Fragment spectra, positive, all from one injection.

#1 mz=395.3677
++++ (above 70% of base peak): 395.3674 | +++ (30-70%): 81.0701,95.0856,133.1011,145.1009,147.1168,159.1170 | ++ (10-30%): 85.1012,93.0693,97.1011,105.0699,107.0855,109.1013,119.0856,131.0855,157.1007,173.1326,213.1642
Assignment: Ion C29H47+, likely [M+H-2H2O]+ of C29H50O2; structure open. Retention 436 s.
Fragment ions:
- 395.3674: precursor
- 213.1642: C16H21+
- 173.1326: C13H17+
- 159.1170: C12H15+
- 157.1007: C12H13+
- 147.1168: C11H15+
- 145.1009: C11H13+
- 133.1011: C10H13+
- 131.0855: C10H11+
- 119.0856: C9H11+
- 109.1013: C8H13+
- 107.0855: C8H11+
- 105.0699: C8H9+
- 97.1011: C7H13+
- 95.0856: C7H11+
- 93.0693: C7H9+
- 85.1012: C6H13+
- 81.0701: C6H9+

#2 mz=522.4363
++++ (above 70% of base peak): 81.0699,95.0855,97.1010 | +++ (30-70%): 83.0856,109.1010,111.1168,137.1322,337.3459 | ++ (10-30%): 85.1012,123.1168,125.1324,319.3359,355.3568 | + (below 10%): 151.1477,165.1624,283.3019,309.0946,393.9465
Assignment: Tentative composition C28H60NO7+. This spectrum alone may not be enough to confirm it. Retention 445 s.
Fragment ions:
- 355.3568: C23H47O2+
- 151.1477: C11H19+
- 137.1322: C10H17+
- 125.1324: C9H17+
- 123.1168: C9H15+
- 111.1168: C8H15+
- 109.1010: C8H13+
- 97.1010: C7H13+
- 95.0855: C7H11+
- 85.1012: C6H13+
- 83.0856: C6H11+
- 81.0699: C6H9+

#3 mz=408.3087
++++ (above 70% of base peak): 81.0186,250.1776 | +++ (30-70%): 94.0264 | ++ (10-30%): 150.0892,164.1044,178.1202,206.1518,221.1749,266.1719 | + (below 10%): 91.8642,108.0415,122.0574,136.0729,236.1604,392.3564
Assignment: Formula candidates: C22H43NNaO4+ (89% of fragment height). Retention 448 s.

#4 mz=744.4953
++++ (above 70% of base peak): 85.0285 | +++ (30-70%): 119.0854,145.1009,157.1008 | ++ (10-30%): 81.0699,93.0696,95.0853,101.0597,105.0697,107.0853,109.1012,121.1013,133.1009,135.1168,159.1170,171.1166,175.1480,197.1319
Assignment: Formula candidates: C43H71NO7P+ (100% of fragment height). Small ions: 171.1166 C13H15+, 159.1170 C12H15+, 157.1008 C12H13+, 145.1009 C11H13+, 135.1168 C10H15+, 133.1009 C10H13+, 121.1013 C9H13+, 119.0854 C9H11+, 109.1012 C8H13+, 107.0853 C8H11+, 105.0697 C8H9+, 101.0597 C5H9O2+, 95.0853 C7H11+, 93.0696 C7H9+, 85.0285 C4H5O2+, 81.0699 C6H9+. Retention 452 s.

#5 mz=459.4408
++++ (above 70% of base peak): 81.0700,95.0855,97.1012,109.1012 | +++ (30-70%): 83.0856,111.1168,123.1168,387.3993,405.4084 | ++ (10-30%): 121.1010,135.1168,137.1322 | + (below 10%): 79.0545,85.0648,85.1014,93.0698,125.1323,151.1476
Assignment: Tentatively octacosane-1,3,25,27-tetrol, CC(O)CC(O)CCCCCCCCCCCCCCCCCCCCCC(O)CCO or a related isomer (C28H58O4, [M+H]+). Retention 452 s.
Fragment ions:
- 405.4084: C28H53O+
- 387.3993: C28H51+
- 151.1476: C11H19+
- 137.1322: C10H17+
- 135.1168: C10H15+
- 125.1323: C9H17+
- 123.1168: C9H15+
- 121.1010: C9H13+
- 111.1168: C8H15+
- 109.1012: C8H13+
- 97.1012: C7H13+
- 95.0855: C7H11+
- 93.0698: C7H9+
- 85.1014: C6H13+
- 85.0648: C5H9O+
- 83.0856: C6H11+
- 81.0700: C6H9+
- 79.0545: C6H7+
Possible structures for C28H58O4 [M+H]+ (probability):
- octacosane-1,3,25,27-tetrol, CC(O)CC(O)CCCCCCCCCCCCCCCCCCCCCC(O)CCO 29%
- OCCCC(O)CCCCCCCCCCCCCCCCCCCCCC(O)CCO (in silico) 3%
- not listed 68%

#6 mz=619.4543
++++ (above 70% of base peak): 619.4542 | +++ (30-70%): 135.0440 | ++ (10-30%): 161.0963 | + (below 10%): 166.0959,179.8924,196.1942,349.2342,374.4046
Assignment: Formula candidates: C35H64NaO7+ (76% of fragment height). Retention 453 s.

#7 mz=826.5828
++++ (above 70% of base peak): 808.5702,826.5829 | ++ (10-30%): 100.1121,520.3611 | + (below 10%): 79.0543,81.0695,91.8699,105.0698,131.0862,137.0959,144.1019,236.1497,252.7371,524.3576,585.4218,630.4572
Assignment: Precursor loses H2O to 808.5702. Small ions: 144.1019 C7H14NO2+, 100.1121 C6H14N+. Retention 454 s.

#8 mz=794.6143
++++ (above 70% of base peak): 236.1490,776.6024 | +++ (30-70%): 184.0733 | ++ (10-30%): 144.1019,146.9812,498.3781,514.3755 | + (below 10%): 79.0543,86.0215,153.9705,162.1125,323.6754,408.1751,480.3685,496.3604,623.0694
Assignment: Precursor loses H2O to 776.6024. Small ions: 162.1125 C7H16NO3+, 144.1019 C7H14NO2+. Retention 454 s.

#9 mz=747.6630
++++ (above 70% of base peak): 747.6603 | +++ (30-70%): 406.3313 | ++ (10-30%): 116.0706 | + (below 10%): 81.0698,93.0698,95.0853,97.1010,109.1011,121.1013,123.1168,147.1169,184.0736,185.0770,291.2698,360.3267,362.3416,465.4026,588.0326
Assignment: Formula candidates: C46H87N2O5+ (85% of fragment height). Small ions: 121.1013 C9H13+, 116.0706 C5H10NO2+, 109.1011 C8H13+, 97.1010 C7H13+, 95.0853 C7H11+, 81.0698 C6H9+. Retention 454 s.

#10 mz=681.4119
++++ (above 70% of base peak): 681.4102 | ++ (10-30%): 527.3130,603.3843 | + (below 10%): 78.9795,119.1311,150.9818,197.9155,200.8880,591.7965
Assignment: Tentatively Fucoxanthin, CC(=O)OC1CC(C)(C)C(=C=CC(C)=CC=CC(C)=CC=CC=C(C)C=CC=C(C)C(=O)CC23OC2(C)CC(O)CC3(C)C)C(C)(O)C1 (C42H58O6, [M+Na]+). Retention 458 s.
Fragment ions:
- 681.4102: precursor
- 603.3843: C42H51O3+
- 78.9795: C2NaO2+
Possible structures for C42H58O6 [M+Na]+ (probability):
- Fucoxanthin, CC(=O)OC1CC(C)(C)C(=C=CC(C)=CC=CC(C)=CC=CC=C(C)C=CC=C(C)C(=O)CC23OC2(C)CC(O)CC3(C)C)C(C)(O)C1 61%
- not listed 39%

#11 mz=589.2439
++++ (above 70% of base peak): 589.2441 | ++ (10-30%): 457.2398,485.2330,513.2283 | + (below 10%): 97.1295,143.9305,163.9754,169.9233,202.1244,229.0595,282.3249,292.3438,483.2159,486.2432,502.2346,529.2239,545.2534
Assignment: Precursor loses CO2 to 545.2534, C2H4O2 to 529.2239. Retention 461 s.

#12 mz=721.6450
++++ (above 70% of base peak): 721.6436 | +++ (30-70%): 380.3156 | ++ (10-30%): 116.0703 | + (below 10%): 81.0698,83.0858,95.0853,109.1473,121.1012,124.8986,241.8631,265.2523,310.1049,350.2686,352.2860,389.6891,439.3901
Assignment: Formula candidates: C44H85N2O5+ (77% of fragment height). Small ions: 121.1012 C9H13+, 116.0703 C5H10NO2+, 95.0853 C7H11+, 83.0858 C6H11+, 81.0698 C6H9+. Retention 463 s.

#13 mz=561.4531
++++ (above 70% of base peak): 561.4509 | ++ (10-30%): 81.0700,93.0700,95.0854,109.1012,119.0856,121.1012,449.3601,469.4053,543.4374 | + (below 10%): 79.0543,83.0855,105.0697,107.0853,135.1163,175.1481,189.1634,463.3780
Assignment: Small ions: 135.1163 C10H15+, 121.1012 C9H13+, 119.0856 C9H11+, 109.1012 C8H13+, 107.0853 C8H11+, 105.0697 C8H9+, 95.0854 C7H11+, 93.0700 C7H9+, 83.0855 C6H11+, 81.0700 C6H9+, 79.0543 C6H7+. Retention 465 s.

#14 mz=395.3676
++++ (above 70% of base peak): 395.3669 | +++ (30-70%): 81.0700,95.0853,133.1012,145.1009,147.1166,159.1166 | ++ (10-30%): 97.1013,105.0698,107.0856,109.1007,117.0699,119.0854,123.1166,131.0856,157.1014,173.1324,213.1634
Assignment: Tentative composition C29H47+. Class: Steroids and steroid derivatives. Retention 467 s.
Fragment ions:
- 395.3669: precursor
- 213.1634: C16H21+
- 173.1324: C13H17+
- 159.1166: C12H15+
- 157.1014: C12H13+
- 147.1166: C11H15+
- 145.1009: C11H13+
- 133.1012: C10H13+
- 131.0856: C10H11+
- 123.1166: C9H15+
- 119.0854: C9H11+
- 117.0699: C9H9+
- 109.1007: C8H13+
- 107.0856: C8H11+
- 105.0698: C8H9+
- 97.1013: C7H13+
- 95.0853: C7H11+
- 81.0700: C6H9+
Possible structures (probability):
- Ikshusterol, CCC(CCC(C)C1CCC2C3C(O)C=C4CC(O)CCC4(C)C3CCC12C)C(C)C as [M+H-2H2O]+ 19%
- Stigmast-4-ene-3,6-diol, CCC(CCC(C)C1CCC2C3CC(O)C4=CC(O)CCC4(C)C3CCC12C)C(C)C as [M+H-2H2O]+ 4%
- CCC(CCC(C)C1CCC2C3C=CC4=CC=CCC4(C)C3CCC12C)C(C)C as [M+H]+ 4%
- not listed 73%

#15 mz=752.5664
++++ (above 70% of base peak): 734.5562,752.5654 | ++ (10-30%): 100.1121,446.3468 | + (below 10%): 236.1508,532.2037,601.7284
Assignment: Precursor loses H2O to 734.5562. Small ions: 100.1121 C6H14N+. Retention 470 s.

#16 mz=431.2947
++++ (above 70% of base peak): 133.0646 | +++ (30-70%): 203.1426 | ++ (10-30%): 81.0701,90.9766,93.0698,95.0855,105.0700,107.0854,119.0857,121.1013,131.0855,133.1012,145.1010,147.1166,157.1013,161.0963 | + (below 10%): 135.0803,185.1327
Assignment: Ion C30H39O2+, likely [M+H]+ of C30H38O2; structure open. Retention 472 s.
Fragment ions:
- 203.1426: C14H19O+
- 185.1327: C14H17+
- 161.0963: C11H13O+
- 157.1013: C12H13+
- 147.1166: C11H15+
- 145.1010: C11H13+
- 135.0803: C9H11O+
- 133.1012: C10H13+
- 133.0646: C9H9O+
- 131.0855: C10H11+
- 121.1013: C9H13+
- 119.0857: C9H11+
- 107.0854: C8H11+
- 105.0700: C8H9+
- 95.0855: C7H11+
- 93.0698: C7H9+
- 81.0701: C6H9+
Possible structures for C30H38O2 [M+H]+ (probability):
- CC(C=O)=CC=CC(C)=CC=CC=C(C)C=CC=C(C)C=CC1=C(C)C(=O)CCC1(C)C (in silico) 14%
- not listed 86%

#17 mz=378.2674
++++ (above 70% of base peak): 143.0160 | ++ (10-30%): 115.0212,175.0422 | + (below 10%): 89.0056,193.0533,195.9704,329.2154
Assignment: Likely methyl 3-(3-dodecoxy-3-oxopropyl)sulfanylpropanoate, CCCCCCCCCCCCOC(=O)CCSCCC(=O)OC or a close isomer (C19H36O4S, [M+NH4]+). Class: Carboxylic acids and derivatives. Retention 473 s.
Fragment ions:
- 329.2154: C18H33O3S+
- 193.0533: C7H13O4S+
- 175.0422: C7H11O3S+
- 143.0160: C6H7O2S+
- 115.0212: C5H7OS+
- 89.0056: C3H5OS+
Possible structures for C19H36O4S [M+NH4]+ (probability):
- methyl 3-(3-dodecoxy-3-oxopropyl)sulfanylpropanoate, CCCCCCCCCCCCOC(=O)CCSCCC(=O)OC 72%
- not listed 28%

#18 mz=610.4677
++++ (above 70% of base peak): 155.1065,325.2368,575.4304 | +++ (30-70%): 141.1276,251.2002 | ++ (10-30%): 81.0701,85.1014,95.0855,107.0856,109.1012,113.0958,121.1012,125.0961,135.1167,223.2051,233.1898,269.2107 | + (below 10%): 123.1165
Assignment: Tentative composition C35H64NO7+. Retention 492 s.
Fragment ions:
- 575.4304: C35H59O6+
- 325.2368: C19H33O4+
- 269.2107: C16H29O3+
- 251.2002: C16H27O2+
- 233.1898: C16H25O+
- 223.2051: C15H27O+
- 155.1065: C9H15O2+
- 141.1276: C9H17O+
- 135.1167: C10H15+
- 125.0961: C8H13O+
- 123.1165: C9H15+
- 121.1012: C9H13+
- 113.0958: C7H13O+
- 109.1012: C8H13+
- 107.0856: C8H11+
- 95.0855: C7H11+
- 85.1014: C6H13+
- 81.0701: C6H9+

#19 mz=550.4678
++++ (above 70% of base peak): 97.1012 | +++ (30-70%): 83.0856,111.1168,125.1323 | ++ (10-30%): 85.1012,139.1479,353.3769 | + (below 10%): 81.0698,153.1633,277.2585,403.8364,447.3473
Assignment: Ion C30H64NO7+, likely [M+NH4]+ of C30H60O7; structure open. Retention 507 s.
Fragment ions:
- 353.3769: C24H49O+
- 153.1633: C11H21+
- 139.1479: C10H19+
- 125.1323: C9H17+
- 111.1168: C8H15+
- 97.1012: C7H13+
- 85.1012: C6H13+
- 83.0856: C6H11+
- 81.0698: C6H9+

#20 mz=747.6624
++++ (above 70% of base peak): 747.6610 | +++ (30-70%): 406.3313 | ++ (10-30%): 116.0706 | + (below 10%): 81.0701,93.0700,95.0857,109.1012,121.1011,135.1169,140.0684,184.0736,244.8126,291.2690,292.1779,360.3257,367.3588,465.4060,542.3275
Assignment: Small ions: 116.0706 C5H10NO2+, 109.1012 C8H13+, 95.0857 C7H11+, 81.0701 C6H9+. Retention 517 s.

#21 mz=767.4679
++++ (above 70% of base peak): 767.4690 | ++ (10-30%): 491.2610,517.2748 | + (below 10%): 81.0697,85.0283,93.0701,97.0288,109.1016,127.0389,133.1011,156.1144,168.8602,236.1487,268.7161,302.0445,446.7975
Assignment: Tentative composition C40H67N2O12+. Retention 521 s.
Fragment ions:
- 767.4690: precursor
- 517.2748: C24H41N2O10+
- 491.2610: C22H39N2O10+
- 236.1487: C10H22NO5+
- 133.1011: C10H13+
- 127.0389: C6H7O3+
- 109.1016: C8H13+
- 97.0288: C5H5O2+
- 93.0701: C7H9+
- 85.0283: C4H5O2+
- 81.0697: C6H9+
Possible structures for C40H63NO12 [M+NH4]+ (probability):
- virgineone, CC(CCCCCCCCC(=O)CCCCCCCCCC(O)COC1OC(CO)C(O)C(O)C1O)C(O)=C1C(=O)NC(Cc2ccc(O)cc2)C1=O 41%
- not listed 59%

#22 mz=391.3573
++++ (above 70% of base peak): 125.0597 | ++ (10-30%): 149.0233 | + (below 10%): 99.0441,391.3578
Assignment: Ion C26H47O2+, likely [M+H]+ of C26H46O2; structure open. Retention 524 s.
Fragment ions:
- 391.3578: precursor
- 125.0597: C7H9O2+
Possible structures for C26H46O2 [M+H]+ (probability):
- CC(C)CCCC(C)CCCC(C)CCCC1(C)CCC2=C(C=CC(O)C2)O1 44%
- not listed 56%

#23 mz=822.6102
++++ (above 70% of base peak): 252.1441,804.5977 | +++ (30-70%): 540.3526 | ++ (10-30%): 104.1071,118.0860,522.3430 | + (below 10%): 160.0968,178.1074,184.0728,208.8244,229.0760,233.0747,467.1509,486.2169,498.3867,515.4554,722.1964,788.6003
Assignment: Precursor loses H2O to 804.5977. Small ions: 160.0968 C7H14NO3+, 118.0860 C5H12NO2+, 104.1071 C5H14NO+. Retention 535 s.

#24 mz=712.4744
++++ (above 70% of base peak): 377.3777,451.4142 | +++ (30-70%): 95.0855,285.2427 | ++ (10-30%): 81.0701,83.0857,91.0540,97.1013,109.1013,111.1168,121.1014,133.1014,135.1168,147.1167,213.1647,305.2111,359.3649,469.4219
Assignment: Formula candidates: C37H66N3O10+ (100% of fragment height). Small ions: 147.1167 C11H15+, 135.1168 C10H15+, 133.1014 C10H13+, 121.1014 C9H13+, 111.1168 C8H15+, 109.1013 C8H13+, 97.1013 C7H13+, 95.0855 C7H11+, 91.0540 C7H7+, 83.0857 C6H11+, 81.0701 C6H9+. Retention 536 s.

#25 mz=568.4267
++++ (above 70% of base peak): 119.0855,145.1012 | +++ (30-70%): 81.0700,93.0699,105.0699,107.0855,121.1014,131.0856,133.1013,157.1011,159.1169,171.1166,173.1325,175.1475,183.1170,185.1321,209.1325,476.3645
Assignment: Formula candidates: C38H54N3O+ (100% of fragment height). Small ions: 173.1325 C13H17+, 171.1166 C13H15+, 159.1169 C12H15+, 157.1011 C12H13+, 145.1012 C11H13+, 133.1013 C10H13+, 131.0856 C10H11+, 121.1014 C9H13+, 119.0855 C9H11+, 107.0855 C8H11+, 105.0699 C8H9+, 93.0699 C7H9+, 81.0700 C6H9+. Retention 539 s.

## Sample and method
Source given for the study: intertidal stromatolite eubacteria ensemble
MS platform: Q Exactive
Study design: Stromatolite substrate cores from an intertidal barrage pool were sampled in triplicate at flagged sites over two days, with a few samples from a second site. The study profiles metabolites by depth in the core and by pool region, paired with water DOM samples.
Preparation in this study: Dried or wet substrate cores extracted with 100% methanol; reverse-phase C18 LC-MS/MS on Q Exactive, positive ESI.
Sample metadata: extract: methanol (100%); core depth: top; method: C18 reverse phase, positive ESI, Q Exactive; material: stromatolite substrate core
Title: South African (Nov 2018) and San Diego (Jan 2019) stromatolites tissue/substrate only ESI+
